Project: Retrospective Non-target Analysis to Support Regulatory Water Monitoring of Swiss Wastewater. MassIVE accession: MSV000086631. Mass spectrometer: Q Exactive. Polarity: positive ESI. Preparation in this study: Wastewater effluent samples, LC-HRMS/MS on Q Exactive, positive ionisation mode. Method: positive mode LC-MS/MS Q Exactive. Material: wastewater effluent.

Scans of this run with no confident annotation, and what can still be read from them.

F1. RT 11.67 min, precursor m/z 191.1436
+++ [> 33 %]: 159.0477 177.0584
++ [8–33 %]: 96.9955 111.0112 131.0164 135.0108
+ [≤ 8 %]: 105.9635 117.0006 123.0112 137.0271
Ion formula probably C13H19O+. Much of the strong signal is not assigned to this ion.

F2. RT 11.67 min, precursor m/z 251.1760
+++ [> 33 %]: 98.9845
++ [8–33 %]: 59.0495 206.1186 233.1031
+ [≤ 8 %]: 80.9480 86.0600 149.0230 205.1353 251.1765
Composition C14H23N2O2+; not identified further. This scan alone may not settle the call. Much of the strong signal is not assigned to this ion.

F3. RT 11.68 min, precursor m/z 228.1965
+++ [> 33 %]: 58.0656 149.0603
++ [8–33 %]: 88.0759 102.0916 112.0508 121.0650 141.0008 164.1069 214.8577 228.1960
Ion formula probably C13H26NO2+. Estimated probability 0.59.
Peak assignments: 58.0656 C3H8N+; 88.0759 C4H10NO+; 102.0916 C5H12NO+; 121.0650 C8H9O+; 228.1960 precursor

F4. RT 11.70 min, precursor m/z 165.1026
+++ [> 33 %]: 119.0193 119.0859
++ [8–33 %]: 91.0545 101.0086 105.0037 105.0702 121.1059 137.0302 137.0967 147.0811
Composition C9H13N2O+; not identified further. This scan alone may not settle the call.

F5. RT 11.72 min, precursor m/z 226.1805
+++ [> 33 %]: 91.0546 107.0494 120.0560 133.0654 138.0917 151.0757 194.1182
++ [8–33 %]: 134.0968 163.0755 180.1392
Ion formula probably C13H24NO2+. This spectrum alone may not be enough to confirm it.

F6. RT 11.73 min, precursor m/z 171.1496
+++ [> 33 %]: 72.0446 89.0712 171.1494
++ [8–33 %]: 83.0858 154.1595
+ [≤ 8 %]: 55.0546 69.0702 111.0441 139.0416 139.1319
[M+H]+ of C9H18N2O; best candidate, uncertain: 3-Cyclohexyl-1,1-dimethylurea, CN(C)C(=O)NC1CCCCC1. Estimated probability 0.63.
Peak assignments: 55.0546 C4H7+; 69.0702 C5H9+; 72.0446 C3H6NO+ (C6H13N lost); 83.0858 C6H11+ (C3H8N2O lost); 89.0712 C3H9N2O+ (C6H10 lost); 171.1494 precursor
Structure candidates for C9H18N2O [M+H]+, most likely first: 3-Cyclohexyl-1,1-dimethylurea, CN(C)C(=O)NC1CCCCC1: 63%; other: 37%

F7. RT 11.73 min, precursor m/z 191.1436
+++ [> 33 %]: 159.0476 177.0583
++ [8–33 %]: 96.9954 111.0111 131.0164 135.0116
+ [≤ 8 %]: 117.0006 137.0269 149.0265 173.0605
Ion formula probably C13H19O+. Much of the strong signal is not assigned to this ion.

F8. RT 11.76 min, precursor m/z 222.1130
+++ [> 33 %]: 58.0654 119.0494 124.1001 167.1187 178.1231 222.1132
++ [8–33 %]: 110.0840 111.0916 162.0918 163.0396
C12H16NO3+; most likely C12H15NO3 as [M+H]+. No structure assigned. This scan alone may not settle the call. Estimated probability 0.83.
Peak assignments: 58.0654 C3H8N+; 119.0494 C8H7O+; 162.0918 C10H12NO+ (C2H4O2 lost); 163.0396 C9H7O3+ (C3H9N lost); 178.1231 C11H16NO+ (CO2 lost); 222.1132 precursor

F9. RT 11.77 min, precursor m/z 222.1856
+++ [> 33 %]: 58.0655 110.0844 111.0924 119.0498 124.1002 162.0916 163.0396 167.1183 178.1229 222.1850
C14H24NO+; most likely C14H23NO as [M+H]+. No structure assigned.

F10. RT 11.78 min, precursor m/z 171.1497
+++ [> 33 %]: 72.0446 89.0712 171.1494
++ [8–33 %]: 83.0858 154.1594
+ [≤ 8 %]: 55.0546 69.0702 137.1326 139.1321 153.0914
[M+H]+ of C9H18N2O; best candidate, uncertain: 3-Cyclohexyl-1,1-dimethylurea, CN(C)C(=O)NC1CCCCC1. Estimated probability 0.63.
Peak assignments: 55.0546 C4H7+; 69.0702 C5H9+; 72.0446 C3H6NO+ (C6H13N lost); 83.0858 C6H11+ (C3H8N2O lost); 89.0712 C3H9N2O+ (C6H10 lost); 171.1494 precursor
Structure candidates for C9H18N2O [M+H]+, most likely first: 3-Cyclohexyl-1,1-dimethylurea, CN(C)C(=O)NC1CCCCC1: 63%; other: 37%

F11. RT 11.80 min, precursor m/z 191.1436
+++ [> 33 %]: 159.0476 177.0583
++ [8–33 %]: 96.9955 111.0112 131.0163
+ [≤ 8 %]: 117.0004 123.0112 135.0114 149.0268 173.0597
Ion formula probably C13H19O+. Much of the strong signal is not assigned to this ion.

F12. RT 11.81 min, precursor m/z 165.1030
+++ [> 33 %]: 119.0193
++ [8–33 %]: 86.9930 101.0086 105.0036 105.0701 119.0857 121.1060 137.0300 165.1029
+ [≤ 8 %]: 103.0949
Ion formula probably C9H13N2O+. This spectrum alone may not be enough to confirm it.

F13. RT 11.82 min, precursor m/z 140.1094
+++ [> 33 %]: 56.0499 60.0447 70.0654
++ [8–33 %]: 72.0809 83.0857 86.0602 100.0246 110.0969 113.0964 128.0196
Fragments with one fitting formula: 110.0969 C7H12N+.

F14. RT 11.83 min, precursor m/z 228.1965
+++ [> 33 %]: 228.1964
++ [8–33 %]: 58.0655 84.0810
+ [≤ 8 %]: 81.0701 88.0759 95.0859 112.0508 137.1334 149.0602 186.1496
C13H26NO2+; most likely C13H25NO2 as [M+H]+. No structure assigned. Estimated probability 0.75.
Peak assignments: 58.0655 C3H8N+; 81.0701 C6H9+; 84.0810 C5H10N+; 88.0759 C4H10NO+; 95.0859 C7H11+; 137.1334 C10H17+ (C3H9NO2 lost); 186.1496 C10H20NO2+ (C3H6 lost); 228.1964 precursor

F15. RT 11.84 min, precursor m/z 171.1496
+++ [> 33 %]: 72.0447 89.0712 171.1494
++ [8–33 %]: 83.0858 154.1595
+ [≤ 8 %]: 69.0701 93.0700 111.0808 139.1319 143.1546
[M+H]+ of C9H18N2O; best candidate, uncertain: 3-Cyclohexyl-1,1-dimethylurea, CN(C)C(=O)NC1CCCCC1. Estimated probability 0.63.
Peak assignments: 69.0701 C5H9+; 72.0447 C3H6NO+ (C6H13N lost); 83.0858 C6H11+ (C3H8N2O lost); 89.0712 C3H9N2O+ (C6H10 lost); 93.0700 C7H9+ (C2H10N2O lost); 111.0808 C7H11O+ (C2H8N2 lost); 143.1546 C8H19N2+ (CO lost); 171.1494 precursor
Structure candidates for C9H18N2O [M+H]+, most likely first: 3-Cyclohexyl-1,1-dimethylurea, CN(C)C(=O)NC1CCCCC1: 63%; other: 37%
